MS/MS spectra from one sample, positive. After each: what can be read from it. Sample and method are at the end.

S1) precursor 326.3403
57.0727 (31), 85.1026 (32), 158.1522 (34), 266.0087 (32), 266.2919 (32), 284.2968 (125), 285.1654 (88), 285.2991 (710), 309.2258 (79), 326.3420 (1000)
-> The ion is C21H44NO+. Retention time: 3.4 min.

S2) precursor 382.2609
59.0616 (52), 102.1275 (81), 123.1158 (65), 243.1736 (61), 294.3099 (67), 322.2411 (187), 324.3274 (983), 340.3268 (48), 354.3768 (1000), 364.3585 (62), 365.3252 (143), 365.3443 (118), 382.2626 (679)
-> Losses from the precursor: C2H4O2 to 322.2411. Small ions: 102.1275 C6H16N+. Retention time: 3.5 min.

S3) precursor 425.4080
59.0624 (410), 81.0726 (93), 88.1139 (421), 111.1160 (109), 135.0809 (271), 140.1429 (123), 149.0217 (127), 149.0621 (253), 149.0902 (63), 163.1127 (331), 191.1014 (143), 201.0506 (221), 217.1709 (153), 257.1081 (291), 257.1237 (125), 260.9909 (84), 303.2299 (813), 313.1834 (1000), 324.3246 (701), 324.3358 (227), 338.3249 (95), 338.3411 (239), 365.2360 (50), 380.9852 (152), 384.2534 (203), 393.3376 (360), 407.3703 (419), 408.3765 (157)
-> Small ions: 163.1127 C11H15O+, 140.1429 C9H18N+, 135.0809 C9H11O+, 111.1160 C8H15+. Retention time: 3.5 min.

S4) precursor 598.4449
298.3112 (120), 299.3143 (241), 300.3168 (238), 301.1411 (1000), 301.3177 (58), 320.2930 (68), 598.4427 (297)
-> Tentative formulas, best first: C30H65NO8P+ 0.12. Retention time: 3.6 min.

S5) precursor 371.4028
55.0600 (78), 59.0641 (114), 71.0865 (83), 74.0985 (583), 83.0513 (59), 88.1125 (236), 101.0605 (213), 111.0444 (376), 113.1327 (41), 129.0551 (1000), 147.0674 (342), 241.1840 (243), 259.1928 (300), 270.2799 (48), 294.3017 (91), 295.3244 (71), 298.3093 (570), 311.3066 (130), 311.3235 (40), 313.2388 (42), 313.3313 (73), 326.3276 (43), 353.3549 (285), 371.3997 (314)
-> Small ions: 129.0551 C6H9O3+, 101.0605 C5H9O2+, 88.1125 C5H14N+, 71.0865 C5H11+. Retention time: 3.6 min.

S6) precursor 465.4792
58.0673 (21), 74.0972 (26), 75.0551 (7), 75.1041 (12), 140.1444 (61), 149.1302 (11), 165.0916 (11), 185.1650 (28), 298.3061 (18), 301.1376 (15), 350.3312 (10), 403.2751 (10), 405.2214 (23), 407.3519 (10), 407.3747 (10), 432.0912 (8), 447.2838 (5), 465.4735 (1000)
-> Small ions: 140.1444 C9H18N+, 75.0551 C2H7N2O+, 74.0972 C4H12N+. Tentative formulas, best first: C30H61N2O+ 0.23. Retention time: 3.6 min.

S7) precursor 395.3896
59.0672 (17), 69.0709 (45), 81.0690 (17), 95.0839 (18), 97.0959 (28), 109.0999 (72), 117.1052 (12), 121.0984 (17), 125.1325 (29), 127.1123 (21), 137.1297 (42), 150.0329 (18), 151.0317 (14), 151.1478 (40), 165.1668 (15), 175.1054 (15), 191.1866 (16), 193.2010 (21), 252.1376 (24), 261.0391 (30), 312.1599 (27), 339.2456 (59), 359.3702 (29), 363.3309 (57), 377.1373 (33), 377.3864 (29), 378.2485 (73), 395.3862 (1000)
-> Ion formula probably C26H51O2+. Retention time: 3.7 min.

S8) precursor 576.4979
279.1582 (48) (C16H23O4+), 298.3101 (473) (C19H40NO+), 298.3473 (1000) (C20H44N+), 576.4981 (324) (C36H66NO4+ precursor)
-> The ion is C36H66NO4+. A better scan would help confirm this. Retention time: 3.8 min.

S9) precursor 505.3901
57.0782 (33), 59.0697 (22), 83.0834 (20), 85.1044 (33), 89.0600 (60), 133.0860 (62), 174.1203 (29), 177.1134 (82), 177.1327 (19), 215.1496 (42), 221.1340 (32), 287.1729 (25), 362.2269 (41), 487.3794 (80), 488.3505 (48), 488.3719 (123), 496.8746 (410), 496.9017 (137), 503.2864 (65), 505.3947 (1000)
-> Losses from the precursor: H2O to 487.3794. Small ions: 89.0600 C4H9O2+. Retention time: 3.8 min.

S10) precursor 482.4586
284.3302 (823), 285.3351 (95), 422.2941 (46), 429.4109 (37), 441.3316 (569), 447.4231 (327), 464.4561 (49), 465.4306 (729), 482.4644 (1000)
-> Losses from the precursor: NH3 to 465.4306, H2O + NH3 to 447.4231. Retention time: 4.0 min.

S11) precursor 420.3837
149.0253 (77), 150.0268 (39), 171.1362 (40), 297.0091 (51), 312.9996 (31), 325.0429 (112), 350.3413 (777) (C23H44NO+ loss of C4H6O), 367.3443 (41), 385.3426 (92), 403.1474 (39), 420.3839 (1000) (C27H50NO2+ precursor)
-> Ion formula probably C27H50NO2+. A better scan would help confirm this. Retention time: 4.3 min.
Possible structures for C27H46O2 [M+NH4]+ (probability): 7alpha-Hydroxycholesterol, CC(C)CCCC(C)C1CCC2C3C(O)C=C4CC(O)CCC4(C)C3CCC12C, p=0.12; 25-Hydroxycholesterol, CC(CCCC(C)(C)O)C1CCC2C3CC=C4CC(O)CCC4(C)C3CCC12C, p=0.03; not listed, p=0.85

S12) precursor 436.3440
71.0872 (42), 113.1335 (23) (C8H17+), 149.0229 (371) (C8H5O3+), 167.0330 (108) (C8H7O4+), 261.0475 (40), 275.1575 (30), 279.1611 (87) (C16H23O4+), 284.3333 (43) (C19H42N+), 308.3335 (40) (C21H42N+), 334.3307 (21), 353.2156 (40), 360.3669 (70), 369.3108 (22), 376.2886 (38), 377.1200 (96), 377.1369 (41), 378.3655 (27), 384.3328 (30), 391.2843 (440) (C24H39O4+ loss of C2H7N), 400.4079 (40), 418.3849 (70), 418.4112 (97), 419.3206 (200), 436.3415 (1000) (C26H46NO4+ precursor)
-> C26H46NO4+; most likely C26H42O4 as [M+NH4]+. No structure assigned. Likely class: Benzene and substituted derivatives. A better scan would help confirm this. Retention time: 4.4 min.

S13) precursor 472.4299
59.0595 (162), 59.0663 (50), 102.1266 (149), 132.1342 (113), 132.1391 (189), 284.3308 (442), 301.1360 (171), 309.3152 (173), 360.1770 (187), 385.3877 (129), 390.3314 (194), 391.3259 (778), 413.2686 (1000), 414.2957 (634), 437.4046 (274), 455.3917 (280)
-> Small ions: 132.1391 C7H18NO+, 59.0595 C2H7N2+. Retention time: 4.4 min.

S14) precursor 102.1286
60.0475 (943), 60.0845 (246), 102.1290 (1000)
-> Ion formula probably C6H16N+. Retention time: 4.4 min.

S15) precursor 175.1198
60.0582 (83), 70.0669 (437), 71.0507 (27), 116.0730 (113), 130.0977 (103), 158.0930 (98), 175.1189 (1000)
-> Ion formula probably C6H15N4O2+. A better scan would help confirm this. Retention time: 4.4 min.

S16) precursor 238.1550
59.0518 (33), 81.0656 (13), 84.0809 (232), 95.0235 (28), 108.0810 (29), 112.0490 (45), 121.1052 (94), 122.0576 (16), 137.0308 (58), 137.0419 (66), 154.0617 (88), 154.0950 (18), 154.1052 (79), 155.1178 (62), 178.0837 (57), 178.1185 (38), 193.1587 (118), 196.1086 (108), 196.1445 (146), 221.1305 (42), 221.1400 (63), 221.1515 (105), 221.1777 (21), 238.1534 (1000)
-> Losses from the precursor: C2H2O to 196.1445, C3H6 to 196.1086. Tentative formulas, best first: C12H20N3O2+ 0.86. Assuming C12H20N3O2+: fragments: 196.1445 C10H18N3O+, 196.1086 C9H14N3O2+, 155.1178 C8H15N2O+, 154.0617 C6H8N3O2+, 108.0810 C7H10N+, 95.0235 C4H3N2O+, 84.0809 C5H10N+. Retention time: 4.4 min.

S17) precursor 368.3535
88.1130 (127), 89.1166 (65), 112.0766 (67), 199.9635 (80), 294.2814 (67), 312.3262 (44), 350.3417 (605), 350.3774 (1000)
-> C23H46NO2+; most likely C23H45NO2 as [M+H]+. No structure assigned. Retention time: 4.4 min.

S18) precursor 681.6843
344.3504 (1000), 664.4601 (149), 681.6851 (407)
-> Tentative formulas, best first: C43H89N2O3+ 0.40. Retention time: 4.5 min.

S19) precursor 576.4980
102.1282 (470), 103.0902 (45), 103.1318 (218), 149.0230 (45) (C8H5O3+), 279.1542 (63), 298.3078 (154), 298.3196 (47), 298.3463 (1000) (C20H44N+), 305.1376 (46), 334.2388 (68) (C20H32NO3+), 352.2500 (112) (C20H34NO4+), 352.2646 (47), 361.1975 (51), 362.1938 (65), 363.2039 (48), 417.2603 (85), 419.2572 (61), 473.3192 (197), 474.3236 (187), 475.3197 (113), 520.1113 (40), 535.2391 (256)
-> Ion formula probably C36H66NO4+. A better scan would help confirm this. Retention time: 4.6 min.

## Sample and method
Organism or sample type: Mus musculus
Strain: C57BL/6
Time: 24 weeks of age
Treatment: high-fat diet, diet reversed to control
Material: sciatic nerve
Study: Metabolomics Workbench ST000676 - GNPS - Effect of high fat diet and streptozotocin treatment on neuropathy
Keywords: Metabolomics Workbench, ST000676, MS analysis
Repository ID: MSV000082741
